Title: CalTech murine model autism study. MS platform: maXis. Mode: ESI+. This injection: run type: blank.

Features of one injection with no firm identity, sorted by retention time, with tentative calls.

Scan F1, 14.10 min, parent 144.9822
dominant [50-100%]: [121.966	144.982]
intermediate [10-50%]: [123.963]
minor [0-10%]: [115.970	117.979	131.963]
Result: Reads as inorganic or metal-containing ion.

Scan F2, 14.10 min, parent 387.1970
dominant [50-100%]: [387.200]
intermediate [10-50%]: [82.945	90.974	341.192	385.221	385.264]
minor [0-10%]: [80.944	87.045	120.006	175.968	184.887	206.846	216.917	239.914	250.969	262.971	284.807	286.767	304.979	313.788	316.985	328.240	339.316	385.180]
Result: Precursor loses CH2O2 to 341.192. No formula scored well. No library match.

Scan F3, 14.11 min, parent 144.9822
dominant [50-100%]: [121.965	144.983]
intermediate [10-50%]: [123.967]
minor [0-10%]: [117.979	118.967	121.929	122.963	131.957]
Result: Reads as inorganic or metal-containing ion.

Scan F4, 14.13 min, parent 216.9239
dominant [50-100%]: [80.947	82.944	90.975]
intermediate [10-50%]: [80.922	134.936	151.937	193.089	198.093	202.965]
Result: Reads as salt cluster ion (C2O2ClF3Na3+).

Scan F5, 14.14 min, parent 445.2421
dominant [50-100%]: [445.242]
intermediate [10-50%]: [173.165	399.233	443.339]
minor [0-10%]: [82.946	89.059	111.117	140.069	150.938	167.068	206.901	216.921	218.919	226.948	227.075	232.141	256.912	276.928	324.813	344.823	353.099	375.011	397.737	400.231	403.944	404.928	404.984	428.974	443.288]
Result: No formula scored well. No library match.

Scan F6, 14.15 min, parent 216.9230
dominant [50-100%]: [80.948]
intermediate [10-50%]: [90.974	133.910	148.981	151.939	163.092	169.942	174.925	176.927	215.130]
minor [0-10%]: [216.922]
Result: Reads as salt cluster ion (C2O2ClF3Na3+). A better scan would help confirm this.

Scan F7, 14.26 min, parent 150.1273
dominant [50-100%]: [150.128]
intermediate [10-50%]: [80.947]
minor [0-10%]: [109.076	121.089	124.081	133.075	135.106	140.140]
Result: The ion is C10H16N+.

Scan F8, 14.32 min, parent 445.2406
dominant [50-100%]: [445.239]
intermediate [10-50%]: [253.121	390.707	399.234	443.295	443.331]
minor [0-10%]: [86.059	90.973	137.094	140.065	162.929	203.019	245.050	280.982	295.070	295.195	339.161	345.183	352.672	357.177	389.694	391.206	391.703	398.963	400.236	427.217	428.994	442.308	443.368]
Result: Precursor loses CH2O2 to 399.234. No formula scored well. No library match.

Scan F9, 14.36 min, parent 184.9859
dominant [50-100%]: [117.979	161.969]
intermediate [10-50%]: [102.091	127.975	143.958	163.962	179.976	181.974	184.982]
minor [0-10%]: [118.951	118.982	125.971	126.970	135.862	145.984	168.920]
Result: Reads as inorganic or metal-containing ion.

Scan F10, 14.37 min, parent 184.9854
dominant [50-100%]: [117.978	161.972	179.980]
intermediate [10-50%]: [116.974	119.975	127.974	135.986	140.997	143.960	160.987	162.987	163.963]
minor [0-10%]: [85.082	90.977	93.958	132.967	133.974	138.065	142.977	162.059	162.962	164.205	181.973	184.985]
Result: Reads as inorganic or metal-containing ion.

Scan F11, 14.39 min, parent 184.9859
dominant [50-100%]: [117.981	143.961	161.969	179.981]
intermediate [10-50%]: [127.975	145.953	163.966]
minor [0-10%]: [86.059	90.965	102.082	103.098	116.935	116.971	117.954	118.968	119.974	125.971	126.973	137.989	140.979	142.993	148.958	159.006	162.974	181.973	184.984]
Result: Reads as inorganic or metal-containing ion.

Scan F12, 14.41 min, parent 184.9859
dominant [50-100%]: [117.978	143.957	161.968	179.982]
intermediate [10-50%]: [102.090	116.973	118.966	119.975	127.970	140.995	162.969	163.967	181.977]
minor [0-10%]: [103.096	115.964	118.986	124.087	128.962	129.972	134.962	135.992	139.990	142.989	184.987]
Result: Reads as inorganic or metal-containing ion.

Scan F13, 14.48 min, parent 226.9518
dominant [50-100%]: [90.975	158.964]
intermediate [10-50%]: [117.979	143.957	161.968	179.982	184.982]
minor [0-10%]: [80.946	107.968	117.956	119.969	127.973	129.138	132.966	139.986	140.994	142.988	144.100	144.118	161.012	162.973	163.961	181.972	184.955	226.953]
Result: Reads as inorganic or metal-containing ion.

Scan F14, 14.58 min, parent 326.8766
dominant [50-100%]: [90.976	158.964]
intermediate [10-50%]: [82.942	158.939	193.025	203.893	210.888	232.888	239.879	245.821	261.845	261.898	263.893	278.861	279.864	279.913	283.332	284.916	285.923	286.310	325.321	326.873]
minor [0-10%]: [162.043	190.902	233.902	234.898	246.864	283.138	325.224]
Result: Reads as inorganic or metal-containing ion. A better scan would help confirm this.

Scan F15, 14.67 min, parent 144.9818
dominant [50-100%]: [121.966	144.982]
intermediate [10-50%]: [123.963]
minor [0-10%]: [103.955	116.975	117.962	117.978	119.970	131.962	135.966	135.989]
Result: Reads as inorganic or metal-containing ion.

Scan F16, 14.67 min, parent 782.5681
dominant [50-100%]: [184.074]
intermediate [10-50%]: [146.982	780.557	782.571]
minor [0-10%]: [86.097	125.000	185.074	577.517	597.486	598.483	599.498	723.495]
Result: Ion formula probably C44H81NO8P+. Likely class: Glycerophospholipids.
Peak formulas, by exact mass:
  184.074 C5H15NO4P+
  723.495 C41H72O8P+ (loss of C3H9N)
  782.571 precursor
